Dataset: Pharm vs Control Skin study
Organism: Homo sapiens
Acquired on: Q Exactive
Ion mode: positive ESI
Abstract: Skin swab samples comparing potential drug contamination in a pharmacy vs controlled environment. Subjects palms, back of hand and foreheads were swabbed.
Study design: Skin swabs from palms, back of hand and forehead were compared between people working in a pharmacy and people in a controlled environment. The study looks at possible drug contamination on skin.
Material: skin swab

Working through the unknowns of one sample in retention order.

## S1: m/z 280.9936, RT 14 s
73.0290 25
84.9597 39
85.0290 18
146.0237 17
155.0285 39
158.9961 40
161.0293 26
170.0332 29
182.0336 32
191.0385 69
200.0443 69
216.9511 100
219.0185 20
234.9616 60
Small ions: 73.0290 C3H5O2+.

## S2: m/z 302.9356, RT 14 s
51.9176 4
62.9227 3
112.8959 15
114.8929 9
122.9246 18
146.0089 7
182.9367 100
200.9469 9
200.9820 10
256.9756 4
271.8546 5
Reads as inorganic or metal-containing ion. (p = 0.80)

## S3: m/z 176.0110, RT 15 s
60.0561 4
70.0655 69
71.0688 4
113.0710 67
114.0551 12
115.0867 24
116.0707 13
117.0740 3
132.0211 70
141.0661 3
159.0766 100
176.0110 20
Precursor loses CO2 to 132.0211.

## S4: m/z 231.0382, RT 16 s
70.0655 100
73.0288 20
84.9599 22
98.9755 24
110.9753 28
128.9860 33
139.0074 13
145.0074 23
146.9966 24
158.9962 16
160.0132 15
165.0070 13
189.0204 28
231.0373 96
Small ions: 73.0288 C3H5O2+.

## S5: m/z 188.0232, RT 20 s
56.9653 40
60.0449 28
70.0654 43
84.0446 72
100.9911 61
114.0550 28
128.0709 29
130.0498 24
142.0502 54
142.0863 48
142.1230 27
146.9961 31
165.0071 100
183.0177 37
Likely calcium adduct ion: CaC5H10NO4+. (p = 0.71)

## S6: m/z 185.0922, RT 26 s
79.0545 23 C6H7+
81.0701 36 C6H9+
85.0650 45 C5H9O+
95.0492 25 C6H7O+ (loss of C2H6N2O2)
96.0808 41 C6H10N+ (loss of C2H3NO3)
97.0648 26 C6H9O+ (loss of C2H4N2O2)
99.0442 100 C5H7O2+ (loss of C3H6N2O)
109.0649 27 C7H9O+ (loss of CH4N2O2)
121.0646 22
124.0758 52 C7H10NO+ (loss of CH3NO2)
125.0598 36 C7H9O2+ (loss of CH4N2O)
139.0755 28
141.0547 42 C7H9O3+ (loss of CH4N2)
142.0862 38 C7H12NO2+ (loss of HNCO)
Ion C8H13N2O3+, likely [M+H]+ of C8H12N2O3; structure open. (p = 0.77)

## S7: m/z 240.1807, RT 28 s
89.0598 64 C4H9O2+
107.0703 7 C4H11O3+ from *OCCOCCO
110.0605 5
125.0962 5 C8H13O+
133.0861 33
136.0758 4
177.1125 5 C8H17O4+ (loss of C2H9NO)
181.0500 15
195.1228 100 C8H19O5+ (loss of C2H7N)
222.0749 4
Likely 3,6,9,12-Tetraoxatetradecan-1-ol, CCOCCOCCOCCOCCO (C10H22O5, [M+NH4]+). (p = 0.71).
Candidates for C10H22O5 [M+NH4]+, with the chance of each: 3,6,9,12-Tetraoxatetradecan-1-ol, CCOCCOCCOCCOCCO, p=0.71; something else, p=0.29

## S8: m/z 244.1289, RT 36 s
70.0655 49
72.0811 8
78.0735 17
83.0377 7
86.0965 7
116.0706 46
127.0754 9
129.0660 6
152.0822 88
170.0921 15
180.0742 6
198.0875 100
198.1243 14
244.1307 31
Precursor loses CH2O2 to 198.1243, C2H6O to 198.0875. Candidate ion formulas, none certain: C10H18N3O4+ 0.75. The first would be C10H17N3O4 as [M+H]+. Under C10H18N3O4+: main product ions: 198.1243 C9H16N3O2+, 198.0875 C8H12N3O3+, 170.0921 C7H12N3O2+, 152.0822 C7H10N3O+, 129.0660 C5H9N2O2+, 127.0754 C7H11O2+, 116.0706 C5H10NO2+, 86.0965 C5H12N+, 72.0811 C4H10N+, 70.0655 C4H8N+.

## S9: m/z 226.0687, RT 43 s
63.9921 3
65.9949 3 CHNNaO+
78.0787 5
111.0801 3 C7H11O+
113.0208 7 C3H6NaO3+
116.0716 4 C5H10NO2+
124.0380 4 C4H7NNaO2+
125.0599 5 C7H9O2+
154.0474 21 C5H9NNaO3+ (loss of C3H4O2)
209.0183 4
226.0687 100 precursor
Best ion formula, uncertain: C8H13NNaO5+. A better scan would help confirm this. (p = 0.85)

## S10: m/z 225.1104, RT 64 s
95.0493 22 C6H7O+
99.0441 12 C5H7O2+
107.0855 7 C8H11+
109.0648 6 C7H9O+
111.0805 5 C7H11O+
119.0857 5 C9H11+
121.1013 5 C9H13+
123.0804 9
149.0969 11 C10H13O+ (loss of H5NaO3)
165.0913 5 C10H13O2+ (loss of H5NaO2)
207.0652 7
207.1000 8 C10H16NaO3+ (loss of H2O)
207.1376 10
225.1101 100 precursor
Best ion formula, uncertain: C10H18NaO4+. The call may need more than this one scan. (p = 0.70)

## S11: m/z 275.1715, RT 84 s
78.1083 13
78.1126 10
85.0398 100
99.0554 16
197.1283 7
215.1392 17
Candidate ion formulas, none certain: C11H23N4O4+ 0.65. The first would be C11H22N4O4 as [M+H]+. Under C11H23N4O4+: assigned ions: 215.1392 C10H19N2O3+, 197.1283 C10H17N2O2+, 99.0554 C4H7N2O+, 85.0398 C3H5N2O+.

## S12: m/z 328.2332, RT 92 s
57.9584 5
68.9429 6
89.0598 100 C4H9O2+
133.0859 62 C6H13O3+
177.1120 23 C8H17O4+
206.9359 6
283.1754 94 C12H27O7+ (loss of C2H7N)
Tentatively CCOCCOCCOCCOCCOCCOCCO (C14H30O7, [M+NH4]+). (p = 0.63).
Candidates for C14H30O7 [M+NH4]+, with the chance of each: CCOCCOCCOCCOCCOCCOCCO, p=0.63; something else, p=0.37

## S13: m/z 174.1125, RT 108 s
71.0495 30 C4H7O+
86.0601 19 C4H8NO+ (loss of C4H8O2)
104.0707 100 C4H10NO2+ (loss of C4H6O)
110.1056 7
Ion C8H16NO3+, likely [M+H]+ of C8H15NO3; structure open. (p = 0.83)

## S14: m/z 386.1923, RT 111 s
50.9361 5
52.0343 6
57.0048 5
65.0404 6
236.1394 12 C12H18N3O2+
254.1503 100 C12H20N3O3+
Best ion formula, uncertain: C17H28N3O7+. (p = 0.51).
Candidates for C17H27N3O7 [M+H]+, with the chance of each: CCOC(=O)C(CC(C)C)Nc1ccn(C2OC(CO)C(O)C2O)c(=O)n1, p=0.27; something else, p=0.73

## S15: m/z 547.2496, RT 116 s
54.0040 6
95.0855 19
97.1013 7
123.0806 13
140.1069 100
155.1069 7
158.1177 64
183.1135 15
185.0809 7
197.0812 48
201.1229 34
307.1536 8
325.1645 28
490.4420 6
Small ions: 158.1177 C8H16NO2+, 155.1069 C9H15O2+, 140.1069 C8H14NO+, 97.1013 C7H13+, 95.0855 C7H11+. Candidate ion formulas, none certain: C24H39N2O12+ 0.35.

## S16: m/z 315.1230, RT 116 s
95.0489 8 C6H7O+
99.0442 9 C5H7O2+
105.0704 7 C8H9+
131.0495 7 C9H7O+
149.0598 21 C9H9O2+
153.0549 24 C8H9O3+
159.0796 7
161.0600 43 C10H9O2+
195.0810 7 C14H11O+
223.0752 20 C15H11O2+ (loss of C3H8O3)
255.1004 41
265.0861 12 C17H13O3+ (loss of CH6O2)
283.0966 100 C17H15O4+ (loss of CH4O)
315.1208 46 precursor
Best ion formula, uncertain: C18H19O5+. Another ion of the same compound would help confirm this. (p = 0.70)

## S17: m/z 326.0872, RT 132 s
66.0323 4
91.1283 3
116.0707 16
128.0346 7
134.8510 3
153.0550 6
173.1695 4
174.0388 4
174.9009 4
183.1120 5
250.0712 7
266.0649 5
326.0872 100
Precursor loses C2H4O2 to 266.0649. Candidate ion formulas, none certain: C14H16NO8+ 0.70. Under C14H16NO8+: fragment formulas: 250.0712 C12H12NO5+, 153.0550 C8H9O3+, 128.0346 C5H6NO3+, 116.0707 C5H10NO2+.

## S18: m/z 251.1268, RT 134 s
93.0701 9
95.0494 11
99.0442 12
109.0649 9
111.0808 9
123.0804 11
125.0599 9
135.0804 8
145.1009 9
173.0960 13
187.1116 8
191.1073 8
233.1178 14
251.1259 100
Precursor loses CH2O2 + H2O to 187.1116. Small ions: 145.1009 C11H13+, 135.0804 C9H11O+, 125.0599 C7H9O2+, 111.0808 C7H11O+, 109.0649 C7H9O+, 99.0442 C5H7O2+, 95.0494 C6H7O+, 93.0701 C7H9+.

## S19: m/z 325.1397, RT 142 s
71.0497 11 C4H7O+
81.0337 15 C5H5O+
95.0489 16 C6H7O+
99.0441 31 C5H7O2+
109.0650 18 C7H9O+
111.0799 12 C7H11O+
119.0855 11 C9H11+
121.0652 12 C8H9O+
127.0752 11 C7H11O2+
161.0957 11 C11H13O+
181.0497 40 C9H9O4+
191.0819 100 C10H11N2O2+ from *n1c(=O)c(=O)[nH]c2cc(C)c(C)cc21
307.1283 30 C15H19N2O5+ (loss of H2O)
307.1562 16
Likely Quinoxalinedione + 2Methyl +, Cc1cc2[nH]c(=O)c(=O)n(CC(O)C(O)C(O)CO)c2cc1C (C15H20N2O6, [M+H]+). (p = 0.75).
Candidates for C15H20N2O6 [M+H]+, with the chance of each: Quinoxalinedione + 2Methyl +, Cc1cc2[nH]c(=O)c(=O)n(CC(O)C(O)C(O)CO)c2cc1C, p=0.75; Cc1cc2[nH]c(=O)c(=O)n(C(O)C(O)C(O)CCO)c2cc1C (in silico), p=0.03; something else, p=0.22

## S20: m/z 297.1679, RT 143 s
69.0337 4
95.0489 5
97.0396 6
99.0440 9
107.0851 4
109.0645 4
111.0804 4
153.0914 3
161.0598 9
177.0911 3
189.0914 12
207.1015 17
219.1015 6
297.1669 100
Small ions: 111.0804 C7H11O+, 109.0645 C7H9O+, 99.0440 C5H7O2+, 97.0396 C4H5N2O+, 95.0489 C6H7O+, 69.0337 C4H5O+.

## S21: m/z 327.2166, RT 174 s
71.0495 44 C4H7O+
85.0650 46 C5H9O+
93.0697 32 C7H9+
95.0492 35 C6H7O+
99.0442 92 C5H7O2+
107.0854 51 C8H11+
109.0649 61 C7H9O+
123.0804 57
125.0961 52 C8H13O+
133.0647 33 C9H9O+
137.0599 100 C8H9O2+
163.0757 61 C10H11O2+
163.1121 46 C11H15O+
291.1953 42 C18H27O3+ (loss of 2 H2O)
Ion C18H31O5+, likely [M+H]+ of C18H30O5; structure open. (p = 0.86)

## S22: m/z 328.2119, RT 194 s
95.0857 15 C7H11+
99.0443 26 C5H7O2+
125.0600 8 C7H9O2+
135.0800 9 C9H11O+
143.1073 9 C8H15O2+
147.0810 8 C10H11O+
153.0915 8 C9H13O2+
165.0913 17 C10H13O2+
183.1019 100 C10H15O3+
223.1333 9 C13H19O3+
235.1325 7 C14H19O3+ (loss of C3H11NO2)
265.1438 13 C15H21O4+ (loss of C2H9NO)
283.1548 8 C15H23O5+ (loss of C2H7N)
328.2158 14 precursor
Best ion formula, uncertain: C17H30NO5+. (p = 0.59)

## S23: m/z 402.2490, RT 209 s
74.0968 32
85.0650 21 C5H9O+
95.0854 11 C7H11+
99.0443 26 C5H7O2+
123.0806 19
165.0910 44 C10H13O2+
167.1064 10 C10H15O2+
183.1018 28 C10H15O3+
221.1176 10 C13H17O3+
249.1489 16
267.1581 27
313.1807 10 C20H25O3+ (loss of H11NO4)
331.1895 37
349.2013 100 C20H29O5+ (loss of 2 H2O + NH3)
Best ion formula, uncertain: C20H36NO7+. A better scan would help confirm this. (p = 0.76)

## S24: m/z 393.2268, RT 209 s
81.0703 18 C6H9+
95.0856 19 C7H11+
99.0441 25 C5H7O2+
107.0856 21 C8H11+
109.0648 19 C7H9O+
119.0858 18 C9H11+
121.1013 20 C9H13+
123.0806 27
125.0963 26 C8H13O+
135.0803 14 C9H11O+
149.0961 16 C10H13O+
163.1123 22 C11H15O+
205.1220 23 C13H17O2+
393.2253 100 precursor
Ion C20H34NaO6+, likely [M+Na]+ of C20H34O6; structure open. (p = 0.75)

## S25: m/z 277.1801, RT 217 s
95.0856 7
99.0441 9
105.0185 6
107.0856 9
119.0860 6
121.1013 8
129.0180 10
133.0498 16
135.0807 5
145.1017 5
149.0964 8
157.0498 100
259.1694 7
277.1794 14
Best ion formula, uncertain: C17H25O3+. Much of the strong signal is not assigned to this ion.

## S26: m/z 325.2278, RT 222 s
84.0810 14 C5H10N+
86.0966 100 C5H12N+
91.0543 60 C7H7+
107.0493 16 C7H7O+
133.0649 15 C9H9O+
146.0362 4
147.0807 6 C10H11O+
153.0547 9
177.0548 10
178.0626 10
179.0703 4
191.0707 6
233.1651 34 C14H21N2O+ (loss of C7H8)
325.2278 38 precursor
Tentatively Denatonium, CC[N+](CC)(CC(=O)Nc1c(C)cccc1C)Cc1ccccc1 (C21H29N2O, [M]+). (p = 0.69).
Candidates for C21H29N2O [M]+, with the chance of each: Denatonium, CC[N+](CC)(CC(=O)Nc1c(C)cccc1C)Cc1ccccc1, p=0.69; something else, p=0.31

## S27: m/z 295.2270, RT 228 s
67.0546 58 C5H7+
71.0859 67 C5H11+
81.0701 68 C6H9+
83.0857 37 C6H11+
93.0700 59 C7H9+
95.0856 56 C7H11+
97.1012 49 C7H13+
99.0805 54 C6H11O+
107.0856 53 C8H11+
121.1013 40 C9H13+
125.0962 47 C8H13O+
151.1120 57 C10H15O+
277.2163 100 C18H29O2+ (loss of H2O)
295.2271 37 precursor
Ion C18H31O3+, likely [M+H]+ of C18H30O3; structure open. (p = 0.95)

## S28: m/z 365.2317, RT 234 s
81.0704 11 C6H9+
93.0704 10 C7H9+
95.0860 9 C7H11+
99.0443 11 C5H7O2+
99.0809 9 C6H11O+
107.0860 15 C8H11+
109.0650 10 C7H9O+
123.0808 20
125.0604 10 C7H9O2+
145.1020 10 C11H13+
149.0969 12 C10H13O+
151.1127 13 C10H15O+
347.1852 10
365.2323 100 precursor
Best ion formula, uncertain: C21H33O5+. (p = 0.81).
Candidates for C21H32O5 [M+H]+, with the chance of each: 20alpha-Dihydrocortisol, CC12CCC(=O)C=C1CCC1C2C(O)CC2(C)C1CCC2(O)C(O)CO, p=0.26; something else, p=0.74

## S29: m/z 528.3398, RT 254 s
59.0497 7 C3H7O+
69.0339 9 C4H5O+
85.0286 100 C4H5O2+
97.0285 26 C5H5O2+
97.0644 5 C6H9O+
99.0440 12 C5H7O2+
109.0286 10 C6H5O2+
125.0962 6 C8H13O+
127.0394 30 C6H7O3+
145.0500 56 C6H9O4+
163.0603 5 C6H11O5+
183.1013 6 C10H15O3+
472.9516 6
482.3333 5 C23H48NO9+ (loss of CH2O2)
[M+NH4]+ of C24H46O11; a weak lead is CCCCCCCCCCCCOC1OC(CO)C(OC2OC(CO)C(O)C(O)C2O)C(O)C1O or something close to it. (p = 0.56).
Candidates for C24H46O11 [M+NH4]+, with the chance of each: CCCCCCCCCCCCOC1OC(COC2OC(CO)C(O)C(O)C2O)C(O)C(O)C1O, p=0.06; CCCCCCCCCCCCOC1OC(CO)C(OC2OC(CO)C(O)C(O)C2O)C(O)C1O, p=0.04; something else, p=0.90
